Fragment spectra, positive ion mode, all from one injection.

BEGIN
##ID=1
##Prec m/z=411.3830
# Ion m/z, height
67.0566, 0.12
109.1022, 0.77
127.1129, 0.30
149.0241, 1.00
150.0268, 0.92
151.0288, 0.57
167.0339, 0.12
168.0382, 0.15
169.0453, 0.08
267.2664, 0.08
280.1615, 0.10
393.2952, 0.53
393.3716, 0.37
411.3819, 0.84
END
C26H51O3+; most likely C26H50O3 as [M+H]+. No structure assigned. RT 273 s.

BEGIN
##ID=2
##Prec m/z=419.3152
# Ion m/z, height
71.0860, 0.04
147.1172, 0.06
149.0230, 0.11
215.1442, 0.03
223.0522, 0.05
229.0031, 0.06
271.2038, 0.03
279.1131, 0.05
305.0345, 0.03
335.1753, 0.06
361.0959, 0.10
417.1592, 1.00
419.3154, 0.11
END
Best ion formula, uncertain: C26H43O4+. Some main peaks are unassigned, so the spectrum may be mixed. RT 273 s.

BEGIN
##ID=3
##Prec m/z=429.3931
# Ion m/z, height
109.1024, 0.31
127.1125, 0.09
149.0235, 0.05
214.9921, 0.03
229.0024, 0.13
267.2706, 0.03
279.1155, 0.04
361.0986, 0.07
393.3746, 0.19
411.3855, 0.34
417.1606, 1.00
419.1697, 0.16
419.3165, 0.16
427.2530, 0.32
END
Best ion formula, uncertain: C26H53O4+. Some main peaks are unassigned, so the spectrum may be mixed. RT 274 s.

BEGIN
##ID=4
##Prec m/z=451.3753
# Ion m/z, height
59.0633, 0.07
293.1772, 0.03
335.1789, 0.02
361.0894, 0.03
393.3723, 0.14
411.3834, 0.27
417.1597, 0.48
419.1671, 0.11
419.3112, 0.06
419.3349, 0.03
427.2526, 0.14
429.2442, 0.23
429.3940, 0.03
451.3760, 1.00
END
Composition C26H52NaO4+; not identified further. This ion alone may not settle the call. RT 274 s.

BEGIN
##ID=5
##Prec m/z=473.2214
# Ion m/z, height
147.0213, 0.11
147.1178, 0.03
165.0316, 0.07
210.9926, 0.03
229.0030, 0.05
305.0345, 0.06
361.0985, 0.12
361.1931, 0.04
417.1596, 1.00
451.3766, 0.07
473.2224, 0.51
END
Neutral losses: C4H8 to 417.1596. Candidate ion formulas, none certain: C23H39O6P2+ 0.28. RT 274 s.

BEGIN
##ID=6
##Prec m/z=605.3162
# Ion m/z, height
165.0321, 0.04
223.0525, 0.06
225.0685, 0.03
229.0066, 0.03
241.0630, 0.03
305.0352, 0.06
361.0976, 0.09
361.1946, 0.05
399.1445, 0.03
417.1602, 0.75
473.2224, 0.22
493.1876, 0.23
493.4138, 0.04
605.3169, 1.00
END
C33H51O6P2+; most likely C33H50O6P2 as [M+H]+. No structure assigned. (p = 0.73). RT 274 s.
Assigned peaks: 223.0525 C11H12O3P+; 225.0685 C11H14O3P+; 361.0976 C15H23O6P2+; 361.1946 C21H30O3P+; 417.1602 C19H31O6P2+; 605.3169 C33H51O6P2+ precursor
Structure candidates for C33H50O6P2 [M+H]+, most likely first: Bis (2,4-di-tert-butylphenyl) pentaerythritol diphosphite, CC(C)(C)c1ccc(OP2OCC3(CO2)COP(Oc2ccc(C(C)(C)C)cc2C(C)(C)C)OC3)c(C(C)(C)C)c1 (0.30); CC(C)(C)c1cccc(C(C)(C)C)c1OP1OCC2(CO1)COP(Oc1c(C(C)(C)C)cccc1C(C)(C)C)OC2 (0.11); CC(C)Cc1ccc(OP2OCC3(COP(Oc4ccc(C(C)(C)C)cc4CC(C)C)OC3)CO2)c(C(C)(C)C)c1 (0.08); not listed (0.51)

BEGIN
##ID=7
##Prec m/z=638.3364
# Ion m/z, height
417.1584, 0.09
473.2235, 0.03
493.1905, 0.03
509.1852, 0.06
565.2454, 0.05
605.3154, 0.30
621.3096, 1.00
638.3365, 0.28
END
Best ion formula, uncertain: C33H54NO7P2+. This ion alone may not settle the call. (p = 0.73). RT 274 s.
Assigned peaks: 417.1584 C19H31O6P2+; 509.1852 C25H35O7P2+; 621.3096 C33H51O7P2+ (NH3 lost); 638.3365 C33H54NO7P2+ precursor

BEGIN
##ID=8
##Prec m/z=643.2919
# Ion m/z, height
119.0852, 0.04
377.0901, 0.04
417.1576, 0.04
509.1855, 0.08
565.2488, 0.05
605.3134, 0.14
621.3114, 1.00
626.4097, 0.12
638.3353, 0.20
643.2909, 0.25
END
C33H50NaO7P2+; most likely C33H50O7P2 as [M+Na]+. No structure assigned. Some main peaks are unassigned, so the spectrum may be mixed. RT 275 s.

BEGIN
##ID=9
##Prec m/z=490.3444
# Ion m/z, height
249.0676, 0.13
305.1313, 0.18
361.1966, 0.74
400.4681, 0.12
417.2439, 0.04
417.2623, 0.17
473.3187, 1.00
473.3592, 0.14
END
Best ion formula, uncertain: C29H49NO3P+. (p = 0.64). RT 278 s.
Assigned peaks: 249.0676 C13H14O3P+; 305.1313 C17H22O3P+; 473.3187 C29H46O3P+ (NH3 lost)
Structure candidates for C29H45O3P [M+NH4]+, most likely first: bis(2,4-ditert-butylphenyl) methyl phosphite, COP(Oc1ccc(C(C)(C)C)cc1C(C)(C)C)Oc1ccc(C(C)(C)C)cc1C(C)(C)C (0.30); CC(C)(C)c1ccc(OP(C)(=O)Oc2ccc(C(C)(C)C)cc2C(C)(C)C)c(C(C)(C)C)c1 (0.11); not listed (0.59)

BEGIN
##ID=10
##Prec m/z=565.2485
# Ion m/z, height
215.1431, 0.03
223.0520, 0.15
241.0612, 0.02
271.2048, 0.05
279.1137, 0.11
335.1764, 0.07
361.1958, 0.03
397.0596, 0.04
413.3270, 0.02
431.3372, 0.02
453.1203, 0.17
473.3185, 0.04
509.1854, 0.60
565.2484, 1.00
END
Best ion formula, uncertain: C29H43O7P2+. (p = 0.58). RT 278 s.
Assigned peaks: 215.1431 C15H19O+; 223.0520 C11H12O3P+; 271.2048 C19H27O+; 361.1958 C28H25+; 397.0596 C17H19O7P2+; 509.1854 C25H35O7P2+ (C4H8 lost); 565.2484 C29H43O7P2+ precursor

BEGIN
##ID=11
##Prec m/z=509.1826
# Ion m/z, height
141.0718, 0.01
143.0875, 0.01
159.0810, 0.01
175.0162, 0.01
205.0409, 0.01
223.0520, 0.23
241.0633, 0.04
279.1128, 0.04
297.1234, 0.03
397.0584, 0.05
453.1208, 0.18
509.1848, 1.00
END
Likely metal adduct ion. (p = 0.66). RT 281 s.

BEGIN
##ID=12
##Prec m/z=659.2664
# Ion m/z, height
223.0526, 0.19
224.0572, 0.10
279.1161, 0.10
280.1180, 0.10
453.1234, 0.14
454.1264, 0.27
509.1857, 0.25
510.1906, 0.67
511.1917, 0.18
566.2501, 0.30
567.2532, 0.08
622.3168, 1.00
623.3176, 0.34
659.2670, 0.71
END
Best ion formula, uncertain: C33H50KO7P2+. RT 281 s.

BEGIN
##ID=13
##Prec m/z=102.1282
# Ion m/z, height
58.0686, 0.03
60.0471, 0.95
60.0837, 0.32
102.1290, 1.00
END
Best ion formula, uncertain: C6H16N+. RT 298 s.

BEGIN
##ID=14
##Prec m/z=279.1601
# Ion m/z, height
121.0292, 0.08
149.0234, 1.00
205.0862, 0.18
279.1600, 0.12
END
Tentatively Dibutyl phthalate, CCCCOC(=O)c1ccccc1C(=O)OCCCC or a related isomer (C16H22O4, [M+H]+). (p = 0.52). RT 299 s.
Assigned peaks: 121.0292 C7H5O2+; 149.0234 C8H5O3+; 205.0862 C12H13O3+ (C4H10O lost); 279.1600 C16H23O4+ precursor
Structure candidates for C16H22O4 [M+H]+, most likely first: Octyl hydrogen phthalate, CCCCCCCCOC(=O)c1ccccc1C(=O)O (0.30); Dibutyl phthalate, CCCCOC(=O)c1ccccc1C(=O)OCCCC (0.20); Diisobutyl phthalate, CC(C)COC(=O)c1ccccc1C(=O)OCC(C)C (0.07); MEHP, CCCCC(CC)COC(=O)c1ccccc1C(=O)O (0.03); not listed (0.40)

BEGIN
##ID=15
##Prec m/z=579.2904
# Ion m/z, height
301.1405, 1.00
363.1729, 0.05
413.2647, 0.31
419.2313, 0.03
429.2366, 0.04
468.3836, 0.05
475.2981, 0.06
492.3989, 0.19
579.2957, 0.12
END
Best ion formula, uncertain: C32H44NaO8+. A better scan would help confirm this. (p = 0.85). RT 300 s.
Assigned peaks: 301.1405 C16H22NaO4+; 413.2647 C24H38NaO4+; 579.2957 C32H44NaO8+ precursor

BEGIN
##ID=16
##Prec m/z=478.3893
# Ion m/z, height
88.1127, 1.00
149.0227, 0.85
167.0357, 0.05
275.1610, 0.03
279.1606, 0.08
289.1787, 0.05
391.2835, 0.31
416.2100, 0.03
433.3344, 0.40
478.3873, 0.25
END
Best ion formula, uncertain: C29H52NO4+. (p = 0.83). RT 304 s.
Assigned peaks: 88.1127 C5H14N+; 149.0227 C8H5O3+; 279.1606 C16H23O4+; 391.2835 C24H39O4+ (C5H13N lost); 433.3344 C27H45O4+ (C2H7N lost); 478.3873 C29H52NO4+ precursor

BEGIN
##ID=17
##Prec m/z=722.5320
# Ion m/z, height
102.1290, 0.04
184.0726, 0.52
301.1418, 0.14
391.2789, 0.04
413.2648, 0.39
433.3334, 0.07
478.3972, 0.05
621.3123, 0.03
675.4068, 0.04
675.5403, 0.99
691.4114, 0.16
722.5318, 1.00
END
Best ion formula, uncertain: C38H77NO9P+. RT 305 s.

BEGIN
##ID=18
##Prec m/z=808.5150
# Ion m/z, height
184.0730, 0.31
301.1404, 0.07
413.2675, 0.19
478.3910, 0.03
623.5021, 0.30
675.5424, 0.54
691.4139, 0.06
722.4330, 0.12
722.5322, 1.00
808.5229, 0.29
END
Best ion formula, uncertain: C44H75NO10P+. RT 305 s.

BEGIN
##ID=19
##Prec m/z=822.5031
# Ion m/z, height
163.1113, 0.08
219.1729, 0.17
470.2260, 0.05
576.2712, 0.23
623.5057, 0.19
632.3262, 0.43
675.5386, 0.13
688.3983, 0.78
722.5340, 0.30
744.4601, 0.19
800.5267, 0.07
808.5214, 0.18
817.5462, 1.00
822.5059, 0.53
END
Best ion formula, uncertain: C48H69N3NaO7+. This ion alone may not settle the call. RT 305 s.

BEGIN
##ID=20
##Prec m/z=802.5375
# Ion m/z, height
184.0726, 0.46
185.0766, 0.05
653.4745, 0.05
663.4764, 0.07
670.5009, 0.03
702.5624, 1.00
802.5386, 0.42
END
Likely the lipid PC 38:8 (C46H76NO8P, [M+H]+). (p = 0.84). RT 308 s.
Assigned peaks: 184.0726 C5H15NO4P+; 663.4764 C39H68O6P+; 702.5624 C43H77NO4P+ (C3O4 lost); 802.5386 C46H77NO8P+ precursor

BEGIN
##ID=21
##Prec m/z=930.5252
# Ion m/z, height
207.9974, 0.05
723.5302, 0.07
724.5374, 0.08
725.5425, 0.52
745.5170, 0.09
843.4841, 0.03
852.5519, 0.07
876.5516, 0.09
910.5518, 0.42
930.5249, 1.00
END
Likely the lipid PS 46:12 (C52H78NO10P, [M+Na]+). This ion alone may not settle the call. (p = 0.71). RT 308 s.
Assigned peaks: 207.9974 C3H8NNaO6P+; 930.5249 C52H78NNaO10P+ precursor

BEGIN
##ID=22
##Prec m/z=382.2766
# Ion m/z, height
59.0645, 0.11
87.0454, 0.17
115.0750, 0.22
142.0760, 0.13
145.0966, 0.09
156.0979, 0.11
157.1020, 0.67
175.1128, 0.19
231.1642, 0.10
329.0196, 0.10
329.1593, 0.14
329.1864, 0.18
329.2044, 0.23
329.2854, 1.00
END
Low-mass fragments fit 157.1020 C12H13+, 145.0966 C6H13N2O2+. RT 311 s.

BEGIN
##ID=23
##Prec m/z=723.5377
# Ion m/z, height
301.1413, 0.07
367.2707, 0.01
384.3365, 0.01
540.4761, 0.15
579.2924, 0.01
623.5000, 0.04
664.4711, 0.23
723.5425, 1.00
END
A weak lead: SM 34:2;O2, C39H77N2O6P, [M+Na]+. (p = 0.53). RT 312 s.
Assigned peaks: 664.4711 C36H68NNaO6P+ (C3H9N lost); 723.5425 C39H77N2NaO6P+ precursor

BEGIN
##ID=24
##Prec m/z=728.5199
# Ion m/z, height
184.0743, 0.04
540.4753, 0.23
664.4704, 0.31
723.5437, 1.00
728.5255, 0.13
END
Best ion formula, uncertain: C40H75NO8P+. A better scan would help confirm this. Some main peaks are unassigned, so the spectrum may be mixed. RT 312 s.

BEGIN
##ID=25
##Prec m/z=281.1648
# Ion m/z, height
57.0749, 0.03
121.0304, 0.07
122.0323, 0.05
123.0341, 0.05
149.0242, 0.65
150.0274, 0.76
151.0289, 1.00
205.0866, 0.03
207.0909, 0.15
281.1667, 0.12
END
Best ion formula, uncertain: C16H23O4+. What was isolated is the M+2 isotope of that ion. RT 314 s.

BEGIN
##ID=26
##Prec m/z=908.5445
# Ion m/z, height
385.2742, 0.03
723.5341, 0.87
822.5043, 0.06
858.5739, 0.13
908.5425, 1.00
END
Best ion formula, uncertain: C52H79NO10P+. RT 316 s.

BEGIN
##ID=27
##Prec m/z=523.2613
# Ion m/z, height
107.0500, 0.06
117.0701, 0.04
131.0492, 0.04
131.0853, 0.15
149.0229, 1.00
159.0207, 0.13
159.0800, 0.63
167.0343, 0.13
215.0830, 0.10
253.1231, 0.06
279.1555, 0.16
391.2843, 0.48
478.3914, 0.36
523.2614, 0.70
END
Best ion formula, uncertain: C31H40O5P+. RT 317 s.

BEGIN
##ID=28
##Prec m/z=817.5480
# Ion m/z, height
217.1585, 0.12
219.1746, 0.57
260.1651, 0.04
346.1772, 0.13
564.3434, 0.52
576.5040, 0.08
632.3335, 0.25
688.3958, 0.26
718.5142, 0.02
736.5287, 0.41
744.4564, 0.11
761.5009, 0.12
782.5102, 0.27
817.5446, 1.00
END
C48H73N4O7+; most likely C48H69N3O7 as [M+NH4]+. No structure assigned. (p = 0.72). RT 318 s.
Assigned peaks: 217.1585 C15H21O+; 219.1746 C15H23O+; 260.1651 C16H22NO2+; 346.1772 C18H24N3O4+; 564.3434 C33H46N3O5+; 576.5040 C39H64N2O+•; 632.3335 C36H46N3O7+; 688.3958 C40H54N3O7+; 718.5142 C44H68N3O5+ (C4H5NO2 lost); 736.5287 C44H70N3O6+ (C4H3NO lost); 744.4564 C44H62N3O7+ (C4H11N lost); 782.5102 C48H68N3O6+ (H2O + NH3 lost); 817.5446 C48H73N4O7+ precursor
Structure candidates for C48H69N3O7 [M+NH4]+, most likely first: CC(C)(C)c1cc(Cn2c(=O)n(Cc3cc(C(C)(C)C)c(O)c(C(C)(C)C)c3)c(=O)n(C(O)c3cc(C(C)(C)C)c(O)c(C(C)(C)C)c3)c2=O)cc(C(C)(C)C)c1O (in silico) (0.12); CC(C)(C)c1cc(Cn2c(=O)n(Cc3cc(C(C)(C)C)c(O)c(C(C)(C)C)c3)c(=O)n(Cc3cc(C(C)(C)C)c(O)c(C(C)(C)CO)c3)c2=O)cc(C(C)(C)C)c1O (in silico) (0.04); not listed (0.84)

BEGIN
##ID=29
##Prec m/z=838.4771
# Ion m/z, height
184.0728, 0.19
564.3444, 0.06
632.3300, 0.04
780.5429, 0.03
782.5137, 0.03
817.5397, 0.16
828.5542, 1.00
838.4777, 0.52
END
Best ion formula, uncertain: C48H69KN3O7+. This ion alone may not settle the call. Some main peaks are unassigned, so the spectrum may be mixed. RT 318 s.

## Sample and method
Organism or sample type: Mus musculus
This injection: sex: male; method: QTOF positive mode; material: retinal tissue; time: 1 year old
Study: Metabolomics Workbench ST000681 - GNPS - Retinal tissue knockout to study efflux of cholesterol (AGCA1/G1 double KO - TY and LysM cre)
